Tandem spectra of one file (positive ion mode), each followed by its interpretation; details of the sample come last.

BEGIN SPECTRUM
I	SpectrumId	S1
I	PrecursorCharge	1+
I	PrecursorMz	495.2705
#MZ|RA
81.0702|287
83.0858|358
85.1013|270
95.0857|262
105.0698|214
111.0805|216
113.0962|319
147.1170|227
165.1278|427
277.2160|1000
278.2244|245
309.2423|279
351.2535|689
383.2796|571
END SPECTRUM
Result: Small ions: 165.1278 C11H17O+, 147.1170 C11H15+, 113.0962 C7H13O+, 111.0805 C7H11O+, 105.0698 C8H9+, 95.0857 C7H11+, 85.1013 C6H13+, 83.0858 C6H11+, 81.0702 C6H9+. Ranked ion formulas (unconfirmed): C25H39N2O8+ (92% of fragment height); C23H44O9P+ (96% of fragment height); C28H40NaO6+ (100% of fragment height). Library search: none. Retention 4.6 min.

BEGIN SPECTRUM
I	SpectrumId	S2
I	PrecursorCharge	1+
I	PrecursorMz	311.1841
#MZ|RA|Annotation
95.0856|101|C7H11+
105.0700|114|C8H9+
107.0858|98|C8H11+
119.0868|87|
121.1014|95|C9H13+
133.1012|116|C10H13+
209.1174|1000|C12H17O3+
210.1208|140|
237.1124|742|C13H17O4+ (loss of C4H10O)
238.1156|151|
248.9008|137|
255.1225|123|C13H19O5+ (loss of C4H8)
275.2008|253|
311.1819|270|precursor
END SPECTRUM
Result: Likely formula C17H26O5 ([M+H]+, ion C17H27O5+). A better scan would help confirm this. (p = 0.77). Retention 4.6 min.

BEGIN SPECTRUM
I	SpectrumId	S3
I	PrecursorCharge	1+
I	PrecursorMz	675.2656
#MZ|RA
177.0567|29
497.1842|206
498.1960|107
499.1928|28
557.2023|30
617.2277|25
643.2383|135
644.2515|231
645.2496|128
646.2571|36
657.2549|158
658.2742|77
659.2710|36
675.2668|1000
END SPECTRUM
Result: Neutral losses: H2O to 657.2549, CH4O to 643.2383. Ranked ion formulas (unconfirmed): C32H40FN4O11+ (78% of fragment height); C35H39N4O10+ (68% of fragment height). Top candidate: [M+H]+ of C32H39FN4O11. If C32H40FN4O11+: main product ions: 657.2549 C32H38FN4O10+, 643.2383 C31H36FN4O10+, 617.2277 C29H34FN4O10+. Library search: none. Retention 4.6 min.

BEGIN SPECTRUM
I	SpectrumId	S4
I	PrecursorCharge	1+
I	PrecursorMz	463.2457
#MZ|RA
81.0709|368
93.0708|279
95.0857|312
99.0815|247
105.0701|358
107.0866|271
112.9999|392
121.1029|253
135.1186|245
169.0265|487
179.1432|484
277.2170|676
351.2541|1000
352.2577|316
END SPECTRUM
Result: Small ions: 105.0701 C8H9+, 95.0857 C7H11+. No confident formula. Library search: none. Retention 4.7 min.

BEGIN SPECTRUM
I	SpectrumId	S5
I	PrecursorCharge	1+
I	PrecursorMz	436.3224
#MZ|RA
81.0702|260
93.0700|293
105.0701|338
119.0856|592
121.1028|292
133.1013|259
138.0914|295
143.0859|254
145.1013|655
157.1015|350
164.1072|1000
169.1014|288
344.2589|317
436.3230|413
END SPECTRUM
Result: Ranked ion formulas (unconfirmed): C29H42NO2+ (86% of fragment height). If C29H42NO2+: fragments: 344.2589 C22H34NO2+, 169.1014 C13H13+, 164.1072 C10H14NO+, 157.1015 C12H13+, 145.1013 C11H13+, 143.0859 C11H11+, 138.0914 C8H12NO+, 133.1013 C10H13+, 119.0856 C9H11+, 105.0701 C8H9+, 93.0700 C7H9+, 81.0702 C6H9+. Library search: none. Retention 4.7 min.

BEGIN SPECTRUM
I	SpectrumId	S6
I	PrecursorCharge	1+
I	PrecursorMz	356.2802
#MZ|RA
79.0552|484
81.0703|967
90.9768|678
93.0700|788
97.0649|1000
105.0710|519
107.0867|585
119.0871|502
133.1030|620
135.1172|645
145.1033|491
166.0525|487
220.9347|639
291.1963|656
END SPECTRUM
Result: Tentative composition C20H38NO4+. A better scan would help confirm this. Retention 4.7 min.

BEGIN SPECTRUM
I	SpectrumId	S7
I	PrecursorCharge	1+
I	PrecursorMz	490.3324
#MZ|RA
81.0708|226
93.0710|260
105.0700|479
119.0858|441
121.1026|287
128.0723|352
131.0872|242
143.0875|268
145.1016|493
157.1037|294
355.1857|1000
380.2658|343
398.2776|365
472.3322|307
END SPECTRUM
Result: Small ions: 145.1016 C11H13+, 119.0858 C9H11+, 105.0700 C8H9+. No confident formula. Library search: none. Retention 4.7 min.

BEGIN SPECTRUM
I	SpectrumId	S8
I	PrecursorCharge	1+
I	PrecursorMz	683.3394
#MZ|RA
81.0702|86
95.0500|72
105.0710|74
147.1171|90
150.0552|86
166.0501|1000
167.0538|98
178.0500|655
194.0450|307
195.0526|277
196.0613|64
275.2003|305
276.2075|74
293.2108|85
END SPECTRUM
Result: Small ions: 147.1171 C11H15+, 95.0500 C6H7O+, 81.0702 C6H9+. No confident formula. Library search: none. Retention 4.7 min.

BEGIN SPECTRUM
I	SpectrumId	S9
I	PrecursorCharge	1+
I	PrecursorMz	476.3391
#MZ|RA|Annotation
105.0700|649|C8H9+
106.0732|65|
107.0867|32|
133.0650|36|
145.1031|32|
157.1014|36|
190.1590|51|C13H20N+
288.1956|129|C18H26NO2+
302.2112|53|C19H28NO2+
320.2220|1000|C19H30NO3+
321.2253|265|
364.2916|32|
458.3265|66|C28H44NO4+ (loss of H2O)
476.3368|73|precursor
END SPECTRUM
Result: Tentative composition C28H46NO5+. A better scan would help confirm this. (p = 0.77). Retention 4.7 min.

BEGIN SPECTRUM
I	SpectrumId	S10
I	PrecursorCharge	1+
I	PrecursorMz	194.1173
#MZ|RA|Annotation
79.0545|68|C6H7+
81.0701|177|C6H9+
93.0700|136|C7H9+
95.0856|67|C7H11+ (loss of C4H5NO2)
113.9638|141|
131.9743|68|
133.1014|66|C10H13+ (loss of CH3NO2)
135.0442|520|C8H7O2+ (loss of C3H9N)
135.1170|71|C10H15+ (loss of CHNO2)
136.0476|66|
149.1328|76|
150.0552|86|C8H8NO2+ (loss of C3H8)
178.0500|122|
194.1177|1000|precursor
END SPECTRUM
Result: Likely formula C11H15NO2 ([M+H]+, ion C11H16NO2+). (p = 0.81). Retention 4.8 min.

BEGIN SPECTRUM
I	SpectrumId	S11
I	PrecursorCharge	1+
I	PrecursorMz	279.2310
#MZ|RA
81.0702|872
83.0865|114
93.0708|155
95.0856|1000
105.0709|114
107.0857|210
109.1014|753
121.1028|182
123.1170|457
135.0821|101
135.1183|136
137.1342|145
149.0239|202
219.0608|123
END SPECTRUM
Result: Ranked ion formulas (unconfirmed): C18H31O2+ (50% of fragment height). If C18H31O2+: main product ions: 123.1170 C9H15+, 109.1014 C8H13+, 107.0857 C8H11+, 105.0709 C8H9+, 95.0856 C7H11+, 93.0708 C7H9+, 83.0865 C6H11+, 81.0702 C6H9+. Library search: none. Retention 4.8 min.

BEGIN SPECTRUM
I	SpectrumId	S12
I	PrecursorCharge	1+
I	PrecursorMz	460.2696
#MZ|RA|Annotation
107.0856|49|C8H11+
119.0856|1000|C9H11+
120.0889|115|
129.0547|27|
135.0805|254|C9H11O+
136.0838|29|
147.0653|21|
281.1382|30|
415.2119|45|C24H31O6+ (loss of C2H7N)
END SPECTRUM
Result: Likely formula C26H34O6 ([M+NH4]+, ion C26H38NO6+). A better scan would help confirm this. (p = 0.74). Retention 4.8 min.

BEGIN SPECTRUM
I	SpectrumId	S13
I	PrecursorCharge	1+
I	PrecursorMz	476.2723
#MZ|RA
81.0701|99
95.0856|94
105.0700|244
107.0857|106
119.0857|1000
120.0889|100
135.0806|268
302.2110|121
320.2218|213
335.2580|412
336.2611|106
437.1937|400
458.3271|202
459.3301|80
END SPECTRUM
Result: Small ions: 135.0806 C9H11O+, 119.0857 C9H11+, 107.0857 C8H11+, 105.0700 C8H9+, 95.0856 C7H11+, 81.0701 C6H9+. No confident formula. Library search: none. Retention 4.8 min.

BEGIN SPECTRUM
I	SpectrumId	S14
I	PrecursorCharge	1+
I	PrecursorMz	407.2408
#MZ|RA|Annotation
81.0708|26|C6H9+
86.0609|13|
93.0706|18|C7H9+
95.0500|23|C6H7O+
95.0865|26|C7H11+
105.0701|272|C8H9+
107.0866|26|C8H11+
109.1024|13|
119.0871|23|
145.1031|32|
169.0286|27|
265.1096|29|
348.2225|30|
407.2408|1000|precursor
END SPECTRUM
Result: Tentative composition C21H36NaO6+. (p = 0.63). Retention 4.9 min.

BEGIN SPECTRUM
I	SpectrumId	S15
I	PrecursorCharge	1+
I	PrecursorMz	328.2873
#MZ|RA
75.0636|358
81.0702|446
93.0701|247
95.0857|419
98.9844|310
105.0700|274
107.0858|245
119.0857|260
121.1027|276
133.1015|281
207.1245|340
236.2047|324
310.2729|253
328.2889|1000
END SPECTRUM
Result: Small ions: 119.0857 C9H11+, 107.0858 C8H11+, 105.0700 C8H9+, 95.0857 C7H11+, 93.0701 C7H9+, 81.0702 C6H9+. No confident formula. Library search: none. Retention 5.0 min.

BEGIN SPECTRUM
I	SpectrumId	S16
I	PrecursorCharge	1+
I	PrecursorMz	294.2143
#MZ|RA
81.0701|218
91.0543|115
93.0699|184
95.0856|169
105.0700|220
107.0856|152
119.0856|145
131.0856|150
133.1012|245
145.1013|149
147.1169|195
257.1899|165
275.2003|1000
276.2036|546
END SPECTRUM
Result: Likely formula C18H28O3 ([M+H]+, ion C18H29O3+). The selected precursor is its M+1 isotope peak. (p = 0.78). Retention 5.0 min.

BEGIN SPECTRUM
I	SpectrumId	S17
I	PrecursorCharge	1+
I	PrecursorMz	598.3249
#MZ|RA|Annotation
81.0701|673|C6H9+
93.0700|326|C7H9+
95.0856|705|C7H11+
107.0855|257|C8H11+
109.1013|486|C8H13+
119.0857|265|C9H11+
121.1013|452|C9H13+
123.1168|273|C9H15+
133.1014|313|C10H13+
135.1170|253|C10H15+
161.1326|241|C12H17+
245.2264|811|C18H29+
263.2369|1000|C18H31O+
337.2733|786|C21H37O3+
END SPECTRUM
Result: A weak lead: SQMG 18:2, C27H48O11S, [M+NH4]+. (p = 0.56). Retention 5.0 min.

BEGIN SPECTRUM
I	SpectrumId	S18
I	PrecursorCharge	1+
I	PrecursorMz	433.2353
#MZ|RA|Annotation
81.0702|451|C6H9+
93.0700|249|C7H9+
95.0856|407|C7H11+
98.9842|406|H4O4P+
107.0857|285|C8H11+
109.1013|277|C8H13+
119.0857|390|C9H11+
121.1013|248|C9H13+
135.1186|196|
140.0684|217|
243.2109|186|C18H27+
261.2212|433|C18H29O+
335.2582|1000|C21H35O3+ (loss of H3PO4)
336.2617|265|
END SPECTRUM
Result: Likely formula C21H37O7P ([M+H]+, ion C21H38O7P+). Class: Glycerophospholipids. (p = 0.89). Retention 5.0 min.

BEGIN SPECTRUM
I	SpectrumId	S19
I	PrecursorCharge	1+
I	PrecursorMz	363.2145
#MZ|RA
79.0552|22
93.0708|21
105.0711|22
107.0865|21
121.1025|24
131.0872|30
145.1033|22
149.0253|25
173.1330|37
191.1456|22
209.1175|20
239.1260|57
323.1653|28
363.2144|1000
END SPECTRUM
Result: Tentative composition C19H32NaO5+. Retention 5.0 min.

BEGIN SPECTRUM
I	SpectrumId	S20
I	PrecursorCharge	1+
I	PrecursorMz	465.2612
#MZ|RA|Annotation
81.0701|127|C6H9+
83.0857|200|C6H11+
95.0856|121|C7H11+
97.1013|166|C7H13+
98.9842|280|H4O4P+
121.1013|99|C9H13+
135.1168|82|C10H15+
155.0105|673|C3H8O5P+
237.2213|88|C16H29O+
311.2575|1000|C19H35O3+
312.2610|262|
335.2580|189|C21H35O3+
336.2611|106|
447.2511|159|C22H40O7P+ (loss of H2O)
END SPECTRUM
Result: Tentative composition C22H42O8P+. Class: Glycerophospholipids. (p = 0.81). Retention 5.1 min.

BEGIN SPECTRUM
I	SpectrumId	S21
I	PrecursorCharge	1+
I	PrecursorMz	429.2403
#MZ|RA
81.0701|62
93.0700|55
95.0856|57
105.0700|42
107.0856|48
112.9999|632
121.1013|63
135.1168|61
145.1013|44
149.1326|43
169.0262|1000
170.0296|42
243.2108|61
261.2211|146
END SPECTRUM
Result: Ranked ion formulas (unconfirmed): C22H38O6P+ (93% of fragment height); C27H34NaO3+ (93% of fragment height). Top candidate: [M+H]+ of C22H37O6P. If C22H38O6P+: assigned ions: 261.2211 C18H29O+, 243.2108 C18H27+, 169.0262 C4H10O5P+, 149.1326 C11H17+, 145.1013 C11H13+, 135.1168 C10H15+, 121.1013 C9H13+, 112.9999 CH6O4P+, 107.0856 C8H11+, 105.0700 C8H9+, 95.0856 C7H11+, 93.0700 C7H9+, 81.0701 C6H9+. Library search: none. Retention 5.1 min.

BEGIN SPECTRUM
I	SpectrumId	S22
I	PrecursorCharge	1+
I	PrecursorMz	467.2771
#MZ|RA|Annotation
81.0701|107|C6H9+
83.0857|87|C6H11+
85.1014|112|C6H13+
95.0856|150|C7H11+
97.1013|46|C7H13+
98.9843|182|H4O4P+
109.1013|93|C8H13+
136.9999|49|C3H6O4P+
155.0106|573|C3H8O5P+
239.2369|40|
313.2733|1000|C19H37O3+
314.2767|262|
449.2665|121|C22H42O7P+ (loss of H2O)
450.2686|38|
END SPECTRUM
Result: Tentative composition C22H44O8P+. (p = 0.68). Retention 5.1 min.

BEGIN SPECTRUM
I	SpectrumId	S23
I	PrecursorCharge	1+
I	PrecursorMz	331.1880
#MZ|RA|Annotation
75.0637|223|
81.0701|75|C6H9+
83.0866|57|C6H11+
91.0552|69|C7H7+
95.0866|66|C7H11+
109.1025|49|
130.0875|42|
282.2784|102|
283.2867|60|
294.2838|66|
312.2942|52|
313.1771|543|C18H26NaO3+ (loss of H2O)
314.1800|123|
331.1878|1000|precursor
END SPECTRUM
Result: Tentative composition C18H28NaO4+. A better scan would help confirm this. (p = 0.84). Retention 5.1 min.

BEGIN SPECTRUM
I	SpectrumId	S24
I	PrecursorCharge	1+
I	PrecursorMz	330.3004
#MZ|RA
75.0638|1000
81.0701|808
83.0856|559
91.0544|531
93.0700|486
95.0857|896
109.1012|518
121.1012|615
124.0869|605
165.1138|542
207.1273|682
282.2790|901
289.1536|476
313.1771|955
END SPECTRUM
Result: Small ions: 124.0869 C6H10N3+, 121.1012 C9H13+, 109.1012 C8H13+, 95.0857 C7H11+, 93.0700 C7H9+, 91.0544 C7H7+, 83.0856 C6H11+, 81.0701 C6H9+. Possible markers: 91.0544 (benzyl or tropylium). No confident formula. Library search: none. Retention 5.1 min.

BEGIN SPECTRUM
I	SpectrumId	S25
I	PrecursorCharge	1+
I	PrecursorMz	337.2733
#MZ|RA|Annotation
79.0545|127|C6H7+
81.0701|589|C6H9+
83.0857|234|C6H11+
91.0543|116|C7H7+
93.0700|187|C7H9+
95.0856|585|C7H11+
97.1013|152|C7H13+
107.0857|147|C8H11+
109.1013|296|C8H13+
119.0857|109|C9H11+
121.1013|156|C9H13+
123.1169|150|C9H15+
133.1013|121|C10H13+
337.2736|1000|precursor
END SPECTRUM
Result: A weak lead: MG 18:2, C21H38O4, [M+H-H2O]+. (p = 0.58). Retention 5.2 min.

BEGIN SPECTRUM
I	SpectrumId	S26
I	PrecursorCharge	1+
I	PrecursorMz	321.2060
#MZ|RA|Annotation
81.0701|281|C6H9+
83.0494|646|C5H7O+
93.0700|234|C7H9+
95.0856|219|C7H11+
111.0442|1000|C6H7O2+
119.0857|229|C9H11+
133.1014|237|C10H13+
135.0808|213|C9H11O+
177.1280|217|C12H17O+
233.1538|233|C15H21O2+ (loss of C4H8O2)
261.1847|300|C17H25O2+ (loss of C2H4O2)
280.1908|229|
289.1798|617|C18H25O3+ (loss of CH4O)
303.1953|263|C19H27O3+ (loss of H2O)
END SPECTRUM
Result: A weak lead: FA 18:5;O2 methyl ester, C19H28O4, [M+H]+. (p = 0.56). Retention 5.2 min.

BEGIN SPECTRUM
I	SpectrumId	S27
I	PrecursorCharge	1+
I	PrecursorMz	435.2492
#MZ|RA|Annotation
81.0701|414|C6H9+
83.0857|147|C6H11+
93.0700|133|C7H9+
95.0856|438|C7H11+
98.9843|431|H4O4P+
107.0857|145|C8H11+
109.1013|251|C8H13+
121.1013|161|C9H13+
123.1169|127|C9H15+
155.0106|569|C3H8O5P+
245.2265|168|C18H29+
263.2369|356|C18H31O+
337.2737|1000|C21H37O3+ (loss of H3PO4)
338.2770|314|
END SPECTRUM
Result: A weak lead: LPA 18:2, C21H39O7P, [M+H]+. (p = 0.57). Retention 5.2 min.

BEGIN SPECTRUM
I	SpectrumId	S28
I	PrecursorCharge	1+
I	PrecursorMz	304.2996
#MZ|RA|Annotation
91.0543|503|C7H7+
92.0577|39|
212.2375|272|C14H30N+ (loss of C7H8)
213.2410|48|
304.2996|1000|precursor
END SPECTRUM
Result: [M]+ of C21H38N; probably Benzododecinium, CCCCCCCCCCCC[N+](C)(C)Cc1ccccc1 or a near isomer. Class: Benzene and substituted derivatives. (p = 0.80). Retention 5.2 min.
Chance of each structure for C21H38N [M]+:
0.80 Benzododecinium, CCCCCCCCCCCC[N+](C)(C)Cc1ccccc1
0.20 other

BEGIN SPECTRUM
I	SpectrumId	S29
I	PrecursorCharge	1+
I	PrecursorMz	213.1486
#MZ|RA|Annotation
79.0545|279|C6H7+
81.0701|150|C6H9+
83.0494|100|C5H7O+
91.0544|93|C7H7+
93.0700|382|C7H9+
97.0649|167|C6H9O+
107.0856|310|C8H11+
119.0857|81|C9H11+ (loss of C3H10O3)
121.1013|154|C9H13+ (loss of C3H8O3)
135.1170|1000|C10H15+ (loss of C2H6O3)
136.1204|138|
145.1014|175|C11H13+ (loss of CH8O3)
163.1119|140|C11H15O+ (loss of CH6O2)
181.1225|175|C11H17O2+ (loss of CH4O)
END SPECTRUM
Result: Likely formula C12H20O3 ([M+H]+, ion C12H21O3+). (p = 0.82). Retention 5.2 min.

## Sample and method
Source: Zea mays
Instrument: Q-Exactive
Preparation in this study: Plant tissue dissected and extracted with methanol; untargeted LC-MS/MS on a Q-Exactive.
This injection: treatment: untreated control; material: corn plant tissue; extract: methanol
Project: Corn-Bacillus Interaction V
Keywords: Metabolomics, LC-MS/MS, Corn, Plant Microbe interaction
